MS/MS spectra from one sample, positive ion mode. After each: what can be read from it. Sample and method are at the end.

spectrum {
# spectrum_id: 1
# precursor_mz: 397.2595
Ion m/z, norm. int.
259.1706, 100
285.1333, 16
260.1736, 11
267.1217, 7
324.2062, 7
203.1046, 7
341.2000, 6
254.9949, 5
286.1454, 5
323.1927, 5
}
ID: Composition C22H37O6+; not identified further. This scan alone may not settle the call. Some main peaks are unassigned, so the spectrum may be mixed. tR 3.2 min.

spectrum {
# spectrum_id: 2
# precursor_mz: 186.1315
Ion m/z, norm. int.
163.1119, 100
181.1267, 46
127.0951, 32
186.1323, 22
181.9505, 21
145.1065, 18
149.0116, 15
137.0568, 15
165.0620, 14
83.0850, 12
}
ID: Low-mass fragments fit 83.0850 C6H11+. tR 2.4 min.

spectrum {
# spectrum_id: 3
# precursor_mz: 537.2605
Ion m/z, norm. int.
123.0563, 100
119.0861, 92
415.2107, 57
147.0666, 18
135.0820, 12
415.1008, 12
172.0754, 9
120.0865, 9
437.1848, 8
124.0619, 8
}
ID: Low-mass fragments fit 119.0861 C9H11+. tR 3.4 min.

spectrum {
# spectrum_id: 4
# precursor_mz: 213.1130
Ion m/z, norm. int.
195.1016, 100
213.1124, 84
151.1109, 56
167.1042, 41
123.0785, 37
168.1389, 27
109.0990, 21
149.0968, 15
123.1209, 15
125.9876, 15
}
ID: C11H17O4+; most likely C11H16O4 as [M+H]+. No structure assigned. Estimated probability 0.77. tR 2.4 min.
Fragment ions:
- 149.0968: C10H13O+ (loss of CH2O2 + H2O)
- 151.1109: C10H15O+ (loss of CH2O3)
- 195.1016: C11H15O3+ (loss of H2O)
- 213.1124: precursor

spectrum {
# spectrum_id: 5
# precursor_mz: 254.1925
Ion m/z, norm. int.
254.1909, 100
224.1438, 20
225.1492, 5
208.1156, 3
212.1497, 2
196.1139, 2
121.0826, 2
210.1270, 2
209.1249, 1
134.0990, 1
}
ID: Tentative composition C18H24N+. This scan alone may not settle the call. Estimated probability 0.80. tR 2.5 min.
Fragment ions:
- 210.1270: C15H16N+ (loss of C3H8)
- 224.1438: C16H18N+ (loss of C2H6)
- 254.1909: precursor

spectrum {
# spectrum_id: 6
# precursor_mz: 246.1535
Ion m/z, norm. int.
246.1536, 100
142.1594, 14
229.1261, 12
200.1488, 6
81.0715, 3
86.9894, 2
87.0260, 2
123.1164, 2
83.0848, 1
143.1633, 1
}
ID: Tentatively 2-octyl-1,3-thiazolidine-4-carboxylic acid, CCCCCCCCC1NC(C(=O)O)CS1 or a related isomer (C12H23NO2S, [M+H]+). Class: Carboxylic acids and derivatives. Estimated probability 0.52. tR 2.7 min.
Structure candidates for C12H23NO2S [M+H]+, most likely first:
- 2-octyl-1,3-thiazolidine-4-carboxylic acid, CCCCCCCCC1NC(C(=O)O)CS1 0.39
- not listed 0.61
Fragment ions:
- 83.0848: C6H11+
- 86.9894: C3H3OS+
- 87.0260: C4H7S+
- 123.1164: C9H15+
- 142.1594: C9H20N+
- 229.1261: C12H21O2S+ (loss of NH3)
- 246.1536: precursor

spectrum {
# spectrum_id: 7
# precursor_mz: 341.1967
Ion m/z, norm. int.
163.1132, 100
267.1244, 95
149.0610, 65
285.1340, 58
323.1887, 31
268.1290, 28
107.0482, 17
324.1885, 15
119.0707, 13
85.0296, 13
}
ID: Precursor loses C4H8 to 285.1340. Low-mass fragments fit 119.0707 C5H11O3+. tR 3.2 min.

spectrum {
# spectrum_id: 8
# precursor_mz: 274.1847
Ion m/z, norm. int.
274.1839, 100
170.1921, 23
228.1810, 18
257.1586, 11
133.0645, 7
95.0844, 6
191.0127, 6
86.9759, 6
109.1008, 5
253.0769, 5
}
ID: Tentative composition C14H28NO2S+. This scan alone may not settle the call. tR 3.1 min.

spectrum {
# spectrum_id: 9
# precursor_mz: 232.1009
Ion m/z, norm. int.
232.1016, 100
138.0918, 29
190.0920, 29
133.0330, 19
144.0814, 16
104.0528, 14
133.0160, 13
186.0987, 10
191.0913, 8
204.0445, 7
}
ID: Tentative composition C10H18NO3S+. tR 2.2 min.

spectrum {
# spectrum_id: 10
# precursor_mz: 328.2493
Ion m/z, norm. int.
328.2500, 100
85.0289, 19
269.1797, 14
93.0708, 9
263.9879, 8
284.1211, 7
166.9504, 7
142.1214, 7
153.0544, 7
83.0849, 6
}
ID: Tentative composition C18H34NO4+. tR 2.7 min.

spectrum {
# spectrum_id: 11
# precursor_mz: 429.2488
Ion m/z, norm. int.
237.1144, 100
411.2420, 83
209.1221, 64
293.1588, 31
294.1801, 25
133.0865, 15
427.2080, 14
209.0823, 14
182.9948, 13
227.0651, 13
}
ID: Composition C22H37O8+; not identified further. This scan alone may not settle the call. tR 2.9 min.

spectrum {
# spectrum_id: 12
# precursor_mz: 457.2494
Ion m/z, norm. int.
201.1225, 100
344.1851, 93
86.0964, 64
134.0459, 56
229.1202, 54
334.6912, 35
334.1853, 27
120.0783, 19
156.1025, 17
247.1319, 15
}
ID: Low-mass fragments fit 156.1025 C8H14NO2+, 86.0964 C5H12N+. tR 2.3 min.

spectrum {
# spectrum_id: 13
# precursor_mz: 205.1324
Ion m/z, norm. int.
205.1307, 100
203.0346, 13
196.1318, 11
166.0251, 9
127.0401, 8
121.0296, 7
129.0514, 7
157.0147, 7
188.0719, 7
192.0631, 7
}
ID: Tentative composition C10H18N2NaO+. This scan alone may not settle the call. tR 2.3 min.

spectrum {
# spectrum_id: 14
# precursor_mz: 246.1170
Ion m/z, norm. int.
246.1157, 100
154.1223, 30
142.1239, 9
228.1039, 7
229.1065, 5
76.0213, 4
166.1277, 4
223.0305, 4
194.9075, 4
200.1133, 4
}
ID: Candidate ion formulas, none certain: C11H20NO3S+, score 0.33. tR 2.5 min.

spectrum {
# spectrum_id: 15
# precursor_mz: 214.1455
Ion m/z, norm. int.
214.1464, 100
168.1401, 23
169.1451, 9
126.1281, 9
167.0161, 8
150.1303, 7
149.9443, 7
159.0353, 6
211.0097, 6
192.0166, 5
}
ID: Precursor loses CH2O2 to 168.1401. Low-mass fragments fit 126.1281 C8H16N+. tR 2.5 min.

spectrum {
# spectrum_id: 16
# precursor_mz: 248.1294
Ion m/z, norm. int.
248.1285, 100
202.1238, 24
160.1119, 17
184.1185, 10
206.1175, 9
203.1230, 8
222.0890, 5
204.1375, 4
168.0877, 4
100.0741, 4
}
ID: Tentative composition C14H18NO3+. tR 2.5 min.

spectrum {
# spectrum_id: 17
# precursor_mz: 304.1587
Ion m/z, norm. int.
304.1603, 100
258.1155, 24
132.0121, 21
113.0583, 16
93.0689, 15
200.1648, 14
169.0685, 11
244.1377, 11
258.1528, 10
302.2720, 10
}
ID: Precursor loses CH2O2 to 258.1528, C2H6O to 258.1155, C2H4O2 to 244.1377. tR 2.4 min.

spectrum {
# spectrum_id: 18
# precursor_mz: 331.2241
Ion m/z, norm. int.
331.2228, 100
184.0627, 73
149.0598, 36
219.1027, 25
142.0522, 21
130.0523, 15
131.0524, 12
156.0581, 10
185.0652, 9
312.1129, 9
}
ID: Tentative composition C16H31N2O5+. This scan alone may not settle the call. tR 2.5 min.

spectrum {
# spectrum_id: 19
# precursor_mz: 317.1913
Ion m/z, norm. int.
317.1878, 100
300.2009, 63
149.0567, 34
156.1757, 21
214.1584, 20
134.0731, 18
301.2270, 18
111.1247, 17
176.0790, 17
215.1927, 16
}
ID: Low-mass fragments fit 156.1757 C10H22N+. tR 3.2 min.

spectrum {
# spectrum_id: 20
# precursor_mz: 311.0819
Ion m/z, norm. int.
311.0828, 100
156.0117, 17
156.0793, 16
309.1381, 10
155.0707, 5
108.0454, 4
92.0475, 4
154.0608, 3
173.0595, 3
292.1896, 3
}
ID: [M+H]+ of C12H14N4O4S; best candidate, uncertain: Sulfadimethoxine, COc1cc(NS(=O)(=O)c2ccc(N)cc2)nc(OC)n1. Estimated probability 0.66. tR 2.4 min.
Structure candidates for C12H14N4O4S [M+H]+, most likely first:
- Sulfadimethoxine, COc1cc(NS(=O)(=O)c2ccc(N)cc2)nc(OC)n1 0.66
- sulphamoprine, COc1cc(OC)nc(NS(=O)(=O)c2ccc(N)cc2)n1 0.14
- Sulfadoxine, COc1ncnc(NS(=O)(=O)c2ccc(N)cc2)c1OC 0.14
- not listed 0.06
Fragment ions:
- 108.0454: C6H6NO+
- 154.0608: C6H8N3O2+
- 155.0707: C8H11O3+
- 156.0117: C6H6NO2S+
- 311.0828: precursor

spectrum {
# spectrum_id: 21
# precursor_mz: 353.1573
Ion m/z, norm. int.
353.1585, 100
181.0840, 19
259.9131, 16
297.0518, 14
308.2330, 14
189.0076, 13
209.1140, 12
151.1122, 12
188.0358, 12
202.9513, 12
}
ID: Low-mass fragments fit 151.1122 C10H15O+. tR 3.0 min.

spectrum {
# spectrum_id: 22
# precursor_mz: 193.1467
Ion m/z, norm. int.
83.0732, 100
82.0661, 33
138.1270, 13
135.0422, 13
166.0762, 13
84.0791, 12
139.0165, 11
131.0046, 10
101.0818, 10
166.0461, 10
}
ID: Low-mass fragments fit 82.0661 C5H8N+. tR 3.0 min.

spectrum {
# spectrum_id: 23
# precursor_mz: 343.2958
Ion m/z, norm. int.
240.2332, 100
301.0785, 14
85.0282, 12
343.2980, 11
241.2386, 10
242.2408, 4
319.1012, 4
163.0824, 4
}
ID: Composition C19H39N2O3+; not identified further. Class: Carboxylic acids and derivatives. This scan alone may not settle the call. Estimated probability 0.97. tR 2.9 min.
Fragment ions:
- 85.0282: C4H5O2+
- 240.2332: C15H30NO+
- 343.2980: precursor

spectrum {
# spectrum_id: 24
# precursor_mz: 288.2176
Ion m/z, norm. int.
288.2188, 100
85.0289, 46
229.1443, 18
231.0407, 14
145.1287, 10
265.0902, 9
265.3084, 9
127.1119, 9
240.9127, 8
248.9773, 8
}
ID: Composition C15H30NO4+; not identified further. tR 2.4 min.

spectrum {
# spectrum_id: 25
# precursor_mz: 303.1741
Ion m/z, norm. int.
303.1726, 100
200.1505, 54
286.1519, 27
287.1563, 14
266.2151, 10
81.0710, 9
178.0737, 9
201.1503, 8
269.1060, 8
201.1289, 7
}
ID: Tentative composition C14H27N2O3S+. tR 2.9 min.

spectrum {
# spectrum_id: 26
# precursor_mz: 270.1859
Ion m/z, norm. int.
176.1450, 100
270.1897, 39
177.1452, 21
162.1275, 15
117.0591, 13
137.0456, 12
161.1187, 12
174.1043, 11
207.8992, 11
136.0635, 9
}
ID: C18H24NO+; most likely C18H23NO as [M+H]+. No structure assigned. tR 2.8 min.

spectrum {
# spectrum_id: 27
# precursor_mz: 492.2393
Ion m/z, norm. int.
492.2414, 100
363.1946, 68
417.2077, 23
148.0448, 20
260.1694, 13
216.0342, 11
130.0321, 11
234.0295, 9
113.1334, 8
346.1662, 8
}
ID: C21H38N3O8S+; most likely C21H37N3O8S as [M+H]+. No structure assigned. Class: Carboxylic acids and derivatives. Estimated probability 0.88. tR 2.6 min.
Fragment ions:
- 113.1334: C8H17+
- 130.0321: C5H8NOS+
- 216.0342: C11H8N2OS+•
- 260.1694: C13H26NO2S+
- 363.1946: C16H31N2O5S+
- 417.2077: C19H33N2O6S+ (loss of C2H5NO2)
- 492.2414: precursor

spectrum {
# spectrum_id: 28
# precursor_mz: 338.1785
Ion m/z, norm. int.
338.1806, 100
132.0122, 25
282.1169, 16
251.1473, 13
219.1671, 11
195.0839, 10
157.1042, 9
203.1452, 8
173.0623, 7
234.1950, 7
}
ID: Candidate ion formulas, none certain: C18H28NO3S+, score 0.41. Precursor loses C4H8 to 282.1169. tR 2.8 min.

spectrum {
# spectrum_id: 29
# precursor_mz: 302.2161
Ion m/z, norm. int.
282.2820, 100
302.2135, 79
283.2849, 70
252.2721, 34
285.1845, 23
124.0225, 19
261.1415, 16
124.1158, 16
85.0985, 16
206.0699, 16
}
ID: Tentative composition C16H32NO2S+. This scan alone may not settle the call. Some main peaks are unassigned, so the spectrum may be mixed. tR 3.5 min.

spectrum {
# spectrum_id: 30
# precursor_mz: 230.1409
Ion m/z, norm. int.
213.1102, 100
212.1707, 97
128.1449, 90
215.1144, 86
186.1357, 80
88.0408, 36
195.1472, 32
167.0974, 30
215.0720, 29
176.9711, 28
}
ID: Tentative composition C11H20NO4+. This spectrum alone may not be enough to confirm it. Some main peaks are unassigned, so the spectrum may be mixed. tR 2.4 min.

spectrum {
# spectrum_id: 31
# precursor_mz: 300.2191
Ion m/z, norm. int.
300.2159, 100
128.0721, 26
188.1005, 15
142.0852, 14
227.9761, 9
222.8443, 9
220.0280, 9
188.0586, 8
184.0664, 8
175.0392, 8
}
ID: Tentative composition C16H30NO4+. This scan alone may not settle the call. tR 2.6 min.

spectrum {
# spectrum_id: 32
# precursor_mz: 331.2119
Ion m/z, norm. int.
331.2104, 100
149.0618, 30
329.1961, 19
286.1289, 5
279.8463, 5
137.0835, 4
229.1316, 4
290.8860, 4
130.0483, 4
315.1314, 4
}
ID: No annotation. tR 2.2 min.

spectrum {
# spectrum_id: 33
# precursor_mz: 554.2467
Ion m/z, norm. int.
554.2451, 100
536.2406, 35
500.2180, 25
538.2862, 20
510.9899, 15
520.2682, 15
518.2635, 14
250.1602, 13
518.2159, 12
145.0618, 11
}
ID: No annotation. tR 2.5 min.

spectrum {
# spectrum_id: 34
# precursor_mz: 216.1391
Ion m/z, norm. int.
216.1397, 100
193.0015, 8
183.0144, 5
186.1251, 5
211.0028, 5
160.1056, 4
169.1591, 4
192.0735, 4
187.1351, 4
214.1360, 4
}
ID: Tentative composition C14H18NO+. This spectrum alone may not be enough to confirm it. tR 3.2 min.

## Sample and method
Species: Mus musculus
Instrument: Bruker impact HD (Q-TOF)
Preparation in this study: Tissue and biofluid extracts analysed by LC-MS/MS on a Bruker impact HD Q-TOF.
Time: embryonic day 17.5
Material: maternal brain
Treatment: poly(I:C) (maternal immune stimulation)
Data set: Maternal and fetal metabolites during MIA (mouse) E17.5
Tags: Microbiome, pregnancy, fetomaternal
